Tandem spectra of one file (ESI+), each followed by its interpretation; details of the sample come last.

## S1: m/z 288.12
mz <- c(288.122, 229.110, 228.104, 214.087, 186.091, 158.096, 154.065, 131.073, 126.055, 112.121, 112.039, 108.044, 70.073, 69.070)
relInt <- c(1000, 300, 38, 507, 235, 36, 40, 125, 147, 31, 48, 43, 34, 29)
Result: Small ions: 158.096 C11H12N+, 126.055 C6H8NO2+, 108.044 C6H6NO+, 69.070 C5H9+. No formula scored well. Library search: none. Observed at 9.4 min.

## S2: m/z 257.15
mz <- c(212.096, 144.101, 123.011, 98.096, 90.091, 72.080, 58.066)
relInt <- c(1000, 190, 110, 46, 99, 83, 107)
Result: Small ions: 90.091 C4H12NO+, 72.080 C4H10N+, 58.066 C3H8N+. No formula scored well. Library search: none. Observed at 9.4 min.

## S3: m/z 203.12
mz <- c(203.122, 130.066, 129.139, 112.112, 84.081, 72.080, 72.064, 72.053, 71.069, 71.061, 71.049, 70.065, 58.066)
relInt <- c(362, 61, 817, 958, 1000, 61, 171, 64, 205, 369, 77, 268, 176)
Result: Small ions: 130.066 C9H8N+, 129.139 C7H17N2+, 112.112 C7H14N+, 84.081 C5H10N+, 72.080 C4H10N+, 71.061 C3H7N2+, 71.049 C4H7O+, 70.065 C4H8N+, 58.066 C3H8N+. Commonly read as 84.081 (lysine or pipecolate immonium), 70.065 (proline immonium), though other structures fit. No formula scored well. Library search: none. Observed at 9.4 min.

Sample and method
Source: Homo sapiens
Acquired on: Q Exactive
This injection: method: pHILIC, Q Exactive, positive mode MS/MS; material: urine; clinical group: resistant hypertension patients; smoking: ExSmoker; extract: chloroform/methanol/water (1:3:1)
Title: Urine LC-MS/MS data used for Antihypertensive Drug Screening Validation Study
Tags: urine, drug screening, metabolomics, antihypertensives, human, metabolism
